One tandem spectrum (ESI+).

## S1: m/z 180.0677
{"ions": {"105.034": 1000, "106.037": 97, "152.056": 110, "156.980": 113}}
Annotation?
The ion is C9H10NO3+. Class: Benzene and substituted derivatives. This scan alone may not settle the call. Confidence 0.96. It comes off at 2.1 min.
Fragment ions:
105.034 = C7H5O+ loss of C2H5NO2

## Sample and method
Organism: Homo sapiens
Instrument: maXis
Preparation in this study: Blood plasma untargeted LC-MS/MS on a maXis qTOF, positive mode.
Method: LC-MS/MS positive mode maXis
Material: blood plasma
Treatment: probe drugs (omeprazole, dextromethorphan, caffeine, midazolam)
Time: 005 min after dosing
Clinical group: before antibiotics
Project: INN - Drug Metabolism Blood
